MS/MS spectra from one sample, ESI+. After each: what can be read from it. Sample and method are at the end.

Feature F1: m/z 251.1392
75.063 [12] / 91.053 [77] / 108.081 [100] (C7H10N+) / 109.083 [24] / 116.070 [87] (C5H10NO2+)
144.068 [39] (C9H8N2+•) / 177.100 [14] / 200.102 [11] / 209.133 [12] / 251.138 [17] (C13H19N2O3+ (precursor))
Annotation: [M+H]+ of C13H18N2O3; best candidate, uncertain: Lacosamide, COCC(NC(C)=O)C(=O)NCc1ccccc1. Class: Carboxylic acids and derivatives. A better scan would help confirm this. Confidence 0.52. Eluted at 142 s.
Possible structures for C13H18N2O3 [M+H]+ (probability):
- Lacosamide, COCC(NC(C)=O)C(=O)NCc1ccccc1: 0.52
- something else: 0.48

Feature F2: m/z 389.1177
134.057 [6] / 166.086 [7] (C9H12NO2+) / 224.108 [8] / 226.123 [16] / 236.106 [11] (C16H14NO+)
255.125 [23] (C16H17NO2+•) / 353.097 [26] / 371.106 [51] (C19H19N2O4S+) / 372.112 [12] / 389.116 [100] (C19H21N2O5S+ (precursor))
Annotation: Best ion formula, uncertain: C19H21N2O5S+. A better scan would help confirm this. Confidence 0.66. Eluted at 145 s.
Possible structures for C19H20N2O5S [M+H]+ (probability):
- CC(O)c1ccc(C(O)COc2ccc(CC3SC(=O)NC3=O)cc2)nc1: 0.13
- O=C1NC(=O)C(Cc2ccc(OCCc3ccc(C(O)CO)cn3)cc2)S1 (in silico): 0.04
- something else: 0.83

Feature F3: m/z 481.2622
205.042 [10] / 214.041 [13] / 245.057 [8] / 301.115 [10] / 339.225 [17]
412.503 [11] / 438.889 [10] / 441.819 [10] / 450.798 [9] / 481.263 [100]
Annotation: Best ion formula, uncertain: C20H42NaO11+. Another ion of the same compound would help confirm this. Eluted at 143 s.

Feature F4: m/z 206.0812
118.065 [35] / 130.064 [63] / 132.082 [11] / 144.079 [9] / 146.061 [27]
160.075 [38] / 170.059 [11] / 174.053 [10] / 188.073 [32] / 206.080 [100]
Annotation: Composition C11H12NO3+; not identified further. A better scan would help confirm this. Eluted at 147 s.

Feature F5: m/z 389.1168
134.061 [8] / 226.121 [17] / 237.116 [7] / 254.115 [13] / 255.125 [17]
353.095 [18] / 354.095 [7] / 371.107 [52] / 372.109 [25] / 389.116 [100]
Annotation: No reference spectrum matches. No confident formula. Losses from the precursor: H2O to 371.107, 2 H2O to 353.095. Eluted at 146 s.

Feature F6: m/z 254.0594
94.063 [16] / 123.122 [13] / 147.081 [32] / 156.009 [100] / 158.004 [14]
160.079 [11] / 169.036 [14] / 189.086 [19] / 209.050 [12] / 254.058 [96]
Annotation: Ion C10H12N3O3S+, likely [M+H]+ of C10H11N3O3S; structure open. Eluted at 157 s.

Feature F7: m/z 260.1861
85.028 [51] (C4H5O2+) / 114.091 [5] (C6H12NO+) / 156.973 [5] / 167.067 [5] / 169.038 [4]
189.108 [4] / 201.115 [10] / 219.002 [4] / 257.955 [5] / 260.185 [100] (C13H26NO4+ (precursor))
Annotation: Best ion formula, uncertain: C13H26NO4+. Confidence 0.65. Eluted at 146 s.

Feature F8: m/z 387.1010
119.072 [6] / 146.059 [3] (C9H8NO+) / 164.070 [52] (C9H10NO2+) / 165.076 [12] / 387.101 [100] (C19H19N2O5S+ (precursor))
Annotation: [M+H]+ of C19H18N2O5S; best candidate, uncertain: O=C(O)Cc1ccc(CCOc2ccc(CC3SC(=O)NC3=O)cc2)nc1. Class: Phenol ethers. Confidence 0.65. Eluted at 154 s.
Possible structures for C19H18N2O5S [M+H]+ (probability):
- O=C(O)Cc1ccc(CCOc2ccc(CC3SC(=O)NC3=O)cc2)nc1: 0.65
- something else: 0.35

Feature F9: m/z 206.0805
118.064 [44] (C8H8N+) / 130.066 [77] (C9H8N+) / 132.965 [8] / 142.061 [10] / 160.078 [36]
170.062 [13] / 181.036 [8] / 188.069 [24] (C11H10NO2+) / 189.070 [11] / 206.081 [100] (C11H12NO3+ (precursor))
Annotation: [M+H]+ of C11H11NO3; best candidate, uncertain: Indolelactic acid, O=C(O)C(O)Cc1c[nH]c2ccccc12. Class: Indoles and derivatives. A better scan would help confirm this. Confidence 0.60. Eluted at 146 s.
Possible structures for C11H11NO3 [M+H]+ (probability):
- Indolelactic acid, O=C(O)C(O)Cc1c[nH]c2ccccc12: 0.60
- 2-hydroxy-3-(1H-indol-7-yl)propanoic acid, O=C(O)C(O)Cc1cccc2cc[nH]c12: 0.09
- something else: 0.31

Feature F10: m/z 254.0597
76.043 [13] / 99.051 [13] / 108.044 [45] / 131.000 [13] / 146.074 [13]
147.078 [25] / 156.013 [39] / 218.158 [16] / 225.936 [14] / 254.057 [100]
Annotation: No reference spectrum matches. No confident formula. Fragments with one fitting formula: 108.044 C6H6NO+. Eluted at 156 s.

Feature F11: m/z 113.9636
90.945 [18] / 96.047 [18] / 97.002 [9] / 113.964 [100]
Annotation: Likely inorganic or metal-containing ion. A better scan would help confirm this. Confidence 0.78. Eluted at 147 s.

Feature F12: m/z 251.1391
91.053 [82] / 92.054 [6] / 94.061 [6] / 108.081 [100] (C7H10N+) / 116.070 [37] (C5H10NO2+)
137.047 [6] / 144.066 [36] (C6H10NO3+) / 177.102 [7] (C10H13N2O+) / 197.012 [6] / 219.112 [7] (C12H15N2O2+)
Annotation: [M+H]+ of C13H18N2O3; best candidate, uncertain: Lacosamide, COCC(NC(C)=O)C(=O)NCc1ccccc1. Class: Carboxylic acids and derivatives. A better scan would help confirm this. Confidence 0.52. Eluted at 146 s.
Possible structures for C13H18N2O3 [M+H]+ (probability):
- Lacosamide, COCC(NC(C)=O)C(=O)NCc1ccccc1: 0.52
- something else: 0.48

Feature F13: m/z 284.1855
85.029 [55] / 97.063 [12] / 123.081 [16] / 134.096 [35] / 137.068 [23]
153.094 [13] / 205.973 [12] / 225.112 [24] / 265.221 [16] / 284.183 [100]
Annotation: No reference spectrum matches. No confident formula. Losses from the precursor: C3H9N to 225.112. Fragments with one fitting formula: 134.096 C9H12N+. Eluted at 152 s.

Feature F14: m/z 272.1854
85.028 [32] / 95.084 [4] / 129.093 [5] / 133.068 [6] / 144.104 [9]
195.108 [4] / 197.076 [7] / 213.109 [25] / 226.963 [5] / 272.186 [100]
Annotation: Best ion formula, uncertain: C14H26NO4+. Eluted at 150 s.

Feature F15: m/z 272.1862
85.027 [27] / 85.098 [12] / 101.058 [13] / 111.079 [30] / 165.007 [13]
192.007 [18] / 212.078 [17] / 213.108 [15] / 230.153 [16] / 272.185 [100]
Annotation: Best ion formula, uncertain: C14H26NO4+. A better scan would help confirm this. Eluted at 152 s.

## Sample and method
Source: Homo sapiens
Mass spectrometer: maXis 4G
Preparation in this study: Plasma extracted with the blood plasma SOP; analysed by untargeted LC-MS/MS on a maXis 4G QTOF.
Clinical group: liver cirrhosis
Material: blood plasma
Data set: Nobel twin study blood plasma
